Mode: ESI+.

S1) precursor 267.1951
67.0522; 377 | 69.0695; 813 C5H9+ | 79.0538; 902 C6H7+ | 81.0702; 336 C6H9+ | 83.0495; 403 C5H7O+ | 83.0849; 395 C6H11+ | 91.0554; 352 | 93.0698; 371 C7H9+ | 95.0859; 536 C7H11+ | 97.1012; 370 C7H13+ | 99.0796; 372 C6H11O+ | 109.1024; 770 | 119.0853; 469 C9H11+ | 121.0992; 999 | 129.0698; 393 C10H9+ | 133.1014; 943 C10H13+ | 137.0963; 878 C9H13O+ | 147.1178; 337
Interpretation: C16H27O3+; most likely C16H26O3 as [M+H]+. No structure assigned. Estimated probability 0.90.

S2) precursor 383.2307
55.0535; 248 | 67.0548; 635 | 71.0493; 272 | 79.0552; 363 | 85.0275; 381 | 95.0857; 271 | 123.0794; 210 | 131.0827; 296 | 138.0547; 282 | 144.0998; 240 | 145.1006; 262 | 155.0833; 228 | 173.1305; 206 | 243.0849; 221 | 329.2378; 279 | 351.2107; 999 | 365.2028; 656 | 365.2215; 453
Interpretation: Losses from the precursor: H2O to 365.2215. By mass alone: 145.1006 C11H13+, 95.0857 C7H11+, 79.0552 C6H7+, 67.0548 C5H7+, 55.0535 C4H7+.

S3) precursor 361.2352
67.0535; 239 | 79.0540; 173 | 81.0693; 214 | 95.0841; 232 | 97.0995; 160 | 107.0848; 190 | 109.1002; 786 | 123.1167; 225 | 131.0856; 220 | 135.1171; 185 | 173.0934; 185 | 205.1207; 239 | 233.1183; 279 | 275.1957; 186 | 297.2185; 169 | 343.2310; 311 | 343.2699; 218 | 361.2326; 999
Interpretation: Losses from the precursor: CH2O2 + H2O to 297.2185. By mass alone: 135.1171 C10H15+, 131.0856 C10H11+, 123.1167 C9H15+, 79.0540 C6H7+.

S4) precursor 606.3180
86.0968; 209 C5H12N+ | 104.1055; 58 C5H14NO+ | 146.9805; 90 C2H5NaO4P+ | 184.0690; 44 | 194.0292; 60 | 343.1198; 128 | 423.2480; 744 | 424.2531; 49 | 459.1706; 43 | 501.1418; 52 | 514.1539; 46 | 519.1497; 68 | 547.2390; 902 C27H41NaO8P+ | 548.2422; 142 | 560.1287; 43 | 565.2505; 44 | 571.3206; 39 | 606.3148; 999 precursor
Interpretation: Tentative composition C30H50NNaO8P+. Estimated probability 0.70.

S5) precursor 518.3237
86.0960; 49 C5H12N+ | 104.1071; 600 C5H14NO+ | 105.1102; 49 | 184.0721; 999 C5H15NO4P+ | 343.2227; 45 C15H36O6P+ | 500.3113; 65 C26H47NO6P+ | 518.3219; 451 precursor
Interpretation: C26H49NO7P+; most likely C26H48NO7P as [M+H]+. No structure assigned. Estimated probability 0.86.

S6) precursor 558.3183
86.0964; 155 C5H12N+ | 100.1105; 43 | 104.1072; 983 C5H14NO+ | 105.1099; 31 | 123.0418; 34 | 135.1156; 34 | 142.9386; 55 | 184.0717; 124 | 247.1033; 36 | 264.0434; 31 | 375.2489; 164 C21H36NaO4+ | 383.2734; 34 | 427.2757; 31 | 438.2942; 80 | 499.2411; 999 C23H41NaO8P+ | 500.2466; 77 | 512.1479; 32 | 558.3162; 455 precursor
Interpretation: Tentative composition C26H50NNaO8P+. Estimated probability 0.72.

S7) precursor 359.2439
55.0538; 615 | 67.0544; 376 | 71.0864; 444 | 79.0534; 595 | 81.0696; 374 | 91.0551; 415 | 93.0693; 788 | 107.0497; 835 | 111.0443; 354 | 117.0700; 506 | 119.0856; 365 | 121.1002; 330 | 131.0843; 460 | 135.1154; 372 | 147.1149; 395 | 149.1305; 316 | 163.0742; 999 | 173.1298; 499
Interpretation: By mass alone: 119.0856 C9H11+, 117.0700 C9H9+, 107.0497 C7H7O+, 93.0693 C7H9+, 91.0551 C7H7+, 81.0696 C6H9+, 71.0864 C5H11+, 67.0544 C5H7+, 55.0538 C4H7+. Often a marker: 91.0551 (benzyl or tropylium); isomers are possible. Ranked ion formulas (unconfirmed): C19H35O6+ 0.23.

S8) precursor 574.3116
60.0813; 42 C3H10N+ | 80.0618; 46 | 86.0973; 41 C5H12N+ | 100.1113; 43 C6H14N+ | 104.1068; 999 C5H14NO+ | 146.9796; 41 | 166.0826; 41 C7H13NNaO2+ | 184.0704; 34 | 391.2437; 35 | 515.2366; 814 C23H41NaO9P+ | 516.2398; 93 | 556.2193; 35 | 574.3085; 783 precursor
Interpretation: Tentatively the lipid LPC 18:2;O2 (C26H50NO9P, [M+Na]+). Estimated probability 0.75.

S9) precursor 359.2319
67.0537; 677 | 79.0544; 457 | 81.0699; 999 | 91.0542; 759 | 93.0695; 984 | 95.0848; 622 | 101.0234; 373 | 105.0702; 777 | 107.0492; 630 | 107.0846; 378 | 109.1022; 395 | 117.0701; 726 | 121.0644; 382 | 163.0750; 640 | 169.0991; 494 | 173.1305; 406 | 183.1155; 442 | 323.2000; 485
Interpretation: By mass alone: 117.0701 C9H9+, 109.1022 C8H13+, 105.0702 C8H9+, 101.0234 C4H5O3+, 93.0695 C7H9+, 91.0542 C7H7+, 81.0699 C6H9+, 79.0544 C6H7+, 67.0537 C5H7+. Often a marker: 91.0542 (benzyl or tropylium); isomers are possible. Ranked ion formulas (unconfirmed): C21H31N2O3+ 0.49.

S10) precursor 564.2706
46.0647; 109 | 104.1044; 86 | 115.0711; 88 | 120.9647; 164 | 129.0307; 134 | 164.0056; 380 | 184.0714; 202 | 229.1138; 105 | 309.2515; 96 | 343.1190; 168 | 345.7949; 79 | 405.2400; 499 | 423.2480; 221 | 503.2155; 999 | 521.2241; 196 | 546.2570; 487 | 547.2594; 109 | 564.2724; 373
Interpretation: Losses from the precursor: H2O to 546.2570. By mass alone: 46.0647 C2H8N+.

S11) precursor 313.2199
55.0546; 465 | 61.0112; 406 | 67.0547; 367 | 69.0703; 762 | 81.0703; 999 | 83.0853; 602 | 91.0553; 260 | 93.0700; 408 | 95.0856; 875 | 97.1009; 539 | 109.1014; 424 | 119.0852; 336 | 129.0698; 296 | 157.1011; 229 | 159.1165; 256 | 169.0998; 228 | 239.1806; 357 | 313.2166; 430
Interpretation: By mass alone: 109.1014 C8H13+, 97.1009 C7H13+, 95.0856 C7H11+, 93.0700 C7H9+, 91.0553 C7H7+, 83.0853 C6H11+, 81.0703 C6H9+, 69.0703 C5H9+, 67.0547 C5H7+, 55.0546 C4H7+. Often a marker: 91.0553 (benzyl or tropylium); isomers are possible. Ranked ion formulas (unconfirmed): C18H33O2S+ 0.09.

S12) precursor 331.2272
57.0696; 392 C4H9+ | 61.0104; 688 | 67.0546; 734 C5H7+ | 69.0702; 999 C5H9+ | 81.0695; 603 C6H9+ | 83.0854; 666 C6H11+ | 93.0681; 478 | 95.0859; 806 C7H11+ | 97.0654; 346 C6H9O+ | 98.1057; 466 | 107.0851; 381 C8H11+ | 109.1002; 868 C8H13+ | 111.1147; 354 | 119.0852; 625 C9H11+ | 133.0995; 345 | 145.1004; 362 C11H13+ | 147.1137; 360 | 314.2196; 388
Interpretation: Ion formula C21H31O3+; adduct and structure open. A better scan would help confirm this. Estimated probability 0.97.

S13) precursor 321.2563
55.0549; 67 C4H7+ | 95.0851; 85 C7H11+ | 105.0698; 139 C8H9+ | 107.0839; 100 | 109.1004; 74 C8H13+ | 121.1023; 60 | 133.1015; 82 C10H13+ | 143.0826; 66 | 145.0999; 65 C11H13+ | 159.1160; 122 C12H15+ | 185.1332; 58 C14H17+ | 199.1464; 110 C15H19+ | 211.1474; 103 C16H19+ | 213.1629; 65 C16H21+ | 239.1797; 56 C18H23+ | 251.1771; 69 C19H23+ | 265.1946; 80 C20H25+ | 321.2570; 999 precursor
Interpretation: Tentative composition C24H33+. This spectrum alone may not be enough to confirm it. Estimated probability 0.62.
Possible structures for C24H36O2 [M+H-2H2O]+ (probability): CC12CCC(O)CC1=CC(O)C1C2CCC2(C)C(C3=CCCC3)CCC12: 0.20; CC#CC(C)(O)C1CCC2C3CC=C4CC(O)CCC4(C)C3CCC21C: 0.04; CC12CCC(C3=CCCC3)CC1=CC(O)C1C2CCC2(C)C(O)CCC12: 0.04; not listed: 0.72

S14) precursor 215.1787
67.0536; 324 C5H7+ | 79.0536; 305 C6H7+ | 81.0697; 791 C6H9+ | 83.0852; 312 C6H11+ | 91.0537; 805 C7H7+ | 93.0710; 426 C7H9+ | 95.0859; 663 C7H11+ | 105.0691; 505 C8H9+ | 107.0857; 326 C8H11+ | 117.0695; 302 C9H9+ | 119.0851; 402 C9H11+ | 121.1004; 409 C9H13+ | 131.0850; 390 C10H11+ | 133.1015; 915 C10H13+ | 147.1171; 187 C11H15+ | 159.1168; 464 C12H15+ | 173.1323; 202 C13H17+ | 215.1776; 999 precursor
Interpretation: Tentative composition C16H23+. Estimated probability 0.87.

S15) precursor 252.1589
43.0546; 238 C3H7+ | 55.0185; 160 C3H3O+ | 69.0693; 148 C5H9+ | 76.0395; 208 C2H6NO2+ | 79.0528; 151 C6H7+ | 81.0692; 148 C6H9+ | 93.0704; 124 C7H9+ | 107.0847; 643 C8H11+ | 109.1007; 200 C8H13+ | 119.0852; 256 C9H11+ | 121.1014; 390 C9H13+ | 133.0998; 552 C10H13+ | 135.0795; 187 C9H11O+ | 135.1167; 999 C10H15+ | 149.1340; 132 | 158.0809; 267 C7H12NO3+ | 159.1140; 227 | 177.1261; 800 C12H17O+
Interpretation: C14H22NO3+; most likely C14H21NO3 as [M+H]+. No structure assigned. Estimated probability 0.72.

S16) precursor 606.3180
86.0967; 156 C5H12N+ | 104.1075; 118 C5H14NO+ | 146.9798; 139 | 206.0183; 73 C4H10NNaO5P+ | 423.2494; 454 | 503.2156; 95 C25H37NaO7P+ | 547.2413; 999 C27H41NaO8P+ | 548.2433; 66 | 606.3157; 626 precursor
Interpretation: Tentative composition C30H50NNaO8P+. Likely class: Glycerophospholipids. Estimated probability 0.70.

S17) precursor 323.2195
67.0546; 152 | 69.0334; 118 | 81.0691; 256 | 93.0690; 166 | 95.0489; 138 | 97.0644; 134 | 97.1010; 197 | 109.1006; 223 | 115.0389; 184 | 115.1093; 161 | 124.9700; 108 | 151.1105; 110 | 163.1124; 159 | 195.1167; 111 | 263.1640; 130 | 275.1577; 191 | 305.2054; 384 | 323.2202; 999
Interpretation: By mass alone: 115.0389 C5H7O3+, 109.1006 C8H13+, 97.1010 C7H13+, 67.0546 C5H7+.

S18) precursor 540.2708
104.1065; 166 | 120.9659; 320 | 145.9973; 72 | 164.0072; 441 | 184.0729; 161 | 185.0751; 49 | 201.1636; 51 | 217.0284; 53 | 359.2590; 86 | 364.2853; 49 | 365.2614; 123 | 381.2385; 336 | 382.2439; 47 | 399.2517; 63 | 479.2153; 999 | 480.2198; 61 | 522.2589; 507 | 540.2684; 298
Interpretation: Losses from the precursor: H2O to 522.2589. By mass alone: 104.1065 C5H14NO+. Often a marker: 104.1065 (choline); isomers are possible.

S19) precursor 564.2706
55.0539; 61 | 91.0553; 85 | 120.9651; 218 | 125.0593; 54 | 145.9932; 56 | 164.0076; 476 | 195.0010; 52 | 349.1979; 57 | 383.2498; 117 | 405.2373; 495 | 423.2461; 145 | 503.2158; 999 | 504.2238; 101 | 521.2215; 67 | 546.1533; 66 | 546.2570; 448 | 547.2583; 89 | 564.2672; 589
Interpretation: Losses from the precursor: H2O to 546.2570. By mass alone: 91.0553 C7H7+, 55.0539 C4H7+.

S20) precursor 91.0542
41.0405; 65 | 57.9345; 45 | 62.9630; 170 | 62.9816; 68 | 63.0228; 34 | 65.0385; 999 C5H5+ | 91.0544; 369 precursor
Interpretation: Tentative composition C7H7+. This spectrum alone may not be enough to confirm it. Estimated probability 0.83.

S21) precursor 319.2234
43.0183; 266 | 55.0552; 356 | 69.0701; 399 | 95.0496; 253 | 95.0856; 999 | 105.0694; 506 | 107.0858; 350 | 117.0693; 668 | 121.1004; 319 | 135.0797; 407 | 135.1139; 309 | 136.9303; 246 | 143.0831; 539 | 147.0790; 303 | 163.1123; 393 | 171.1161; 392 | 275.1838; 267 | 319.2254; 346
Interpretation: By mass alone: 117.0693 C9H9+, 107.0858 C8H11+, 105.0694 C8H9+, 95.0856 C7H11+, 95.0496 C6H7O+, 69.0701 C5H9+, 55.0552 C4H7+, 43.0183 C2H3O+.

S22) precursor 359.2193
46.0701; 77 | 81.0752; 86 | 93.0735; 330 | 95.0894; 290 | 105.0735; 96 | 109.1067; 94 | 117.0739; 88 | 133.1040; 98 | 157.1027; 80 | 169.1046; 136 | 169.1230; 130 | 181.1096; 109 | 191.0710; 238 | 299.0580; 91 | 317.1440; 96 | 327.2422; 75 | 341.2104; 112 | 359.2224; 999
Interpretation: Losses from the precursor: H2O to 341.2104. By mass alone: 169.1230 C10H17O2+.

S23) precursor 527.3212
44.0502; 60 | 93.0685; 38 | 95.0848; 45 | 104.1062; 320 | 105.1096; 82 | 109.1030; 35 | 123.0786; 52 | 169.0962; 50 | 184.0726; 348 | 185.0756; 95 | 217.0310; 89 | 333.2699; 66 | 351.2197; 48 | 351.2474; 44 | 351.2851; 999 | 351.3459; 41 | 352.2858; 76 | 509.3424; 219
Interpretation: By mass alone: 104.1062 C5H14NO+, 44.0502 C2H6N+. Often a marker: 104.1062 (choline); isomers are possible.

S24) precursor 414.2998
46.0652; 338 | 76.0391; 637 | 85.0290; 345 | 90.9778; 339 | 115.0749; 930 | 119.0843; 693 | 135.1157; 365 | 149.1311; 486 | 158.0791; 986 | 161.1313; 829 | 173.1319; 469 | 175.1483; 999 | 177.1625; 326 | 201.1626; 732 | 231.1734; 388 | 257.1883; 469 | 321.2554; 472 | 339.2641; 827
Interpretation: By mass alone: 173.1319 C13H17+, 85.0290 C4H5O2+, 76.0391 C2H6NO2+, 46.0652 C2H8N+.

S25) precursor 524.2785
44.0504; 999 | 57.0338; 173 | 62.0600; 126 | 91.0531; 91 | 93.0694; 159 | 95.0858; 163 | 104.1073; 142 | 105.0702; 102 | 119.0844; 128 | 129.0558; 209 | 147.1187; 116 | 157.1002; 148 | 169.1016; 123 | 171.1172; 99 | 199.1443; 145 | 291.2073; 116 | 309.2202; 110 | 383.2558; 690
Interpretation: By mass alone: 171.1172 C13H15+, 169.1016 C13H13+, 105.0702 C8H9+, 104.1073 C5H14NO+, 95.0858 C7H11+, 93.0694 C7H9+, 62.0600 C2H8NO+, 57.0338 C3H5O+, 44.0504 C2H6N+. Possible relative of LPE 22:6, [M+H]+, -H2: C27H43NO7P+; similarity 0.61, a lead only.

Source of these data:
Organism or sample type: Homo sapiens
Mass spectrometer: 6545 Q-TOF LC/MS
Title: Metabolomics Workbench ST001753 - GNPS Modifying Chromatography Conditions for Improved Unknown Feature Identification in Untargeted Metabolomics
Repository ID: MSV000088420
